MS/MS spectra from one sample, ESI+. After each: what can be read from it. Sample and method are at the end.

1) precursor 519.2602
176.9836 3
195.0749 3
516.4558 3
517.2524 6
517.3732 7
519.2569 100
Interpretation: Best ion formula, uncertain: C27H34F3N4O3+. RT = 7.9 min

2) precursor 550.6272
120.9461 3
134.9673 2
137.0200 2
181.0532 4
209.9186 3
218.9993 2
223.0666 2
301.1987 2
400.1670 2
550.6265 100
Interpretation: Reads as inorganic or metal-containing ion. A better scan would help confirm this. RT = 9.0 min

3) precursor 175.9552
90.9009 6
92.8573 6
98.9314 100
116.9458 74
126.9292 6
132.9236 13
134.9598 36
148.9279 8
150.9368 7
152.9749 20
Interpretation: Reads as inorganic or metal-containing ion. RT = 9.6 min

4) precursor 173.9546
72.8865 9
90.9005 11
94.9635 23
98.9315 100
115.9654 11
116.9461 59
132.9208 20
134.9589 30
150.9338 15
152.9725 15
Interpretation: Reads as inorganic or metal-containing ion. RT = 9.8 min

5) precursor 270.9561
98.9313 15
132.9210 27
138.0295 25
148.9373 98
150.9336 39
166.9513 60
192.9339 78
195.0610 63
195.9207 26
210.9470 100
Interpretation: Reads as inorganic or metal-containing ion. RT = 9.8 min

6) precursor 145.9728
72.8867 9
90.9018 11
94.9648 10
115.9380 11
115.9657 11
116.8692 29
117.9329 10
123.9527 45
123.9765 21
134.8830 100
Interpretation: Reads as inorganic or metal-containing ion. RT = 9.8 min

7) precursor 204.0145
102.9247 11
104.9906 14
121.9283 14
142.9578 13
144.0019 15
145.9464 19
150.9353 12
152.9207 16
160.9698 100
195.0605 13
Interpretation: Reads as inorganic or metal-containing ion. A better scan would help confirm this. RT = 10.0 min

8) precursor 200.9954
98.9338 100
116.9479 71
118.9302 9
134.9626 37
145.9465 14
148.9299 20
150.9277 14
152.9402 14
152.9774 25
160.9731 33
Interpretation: Reads as inorganic or metal-containing ion. RT = 10.0 min

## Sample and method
Species: Pseudomonas fluorescens
Mass spectrometer: impact HD
This injection: time: day 0; extract: 50% methanol in water; material: ground coffee culture extract
Title: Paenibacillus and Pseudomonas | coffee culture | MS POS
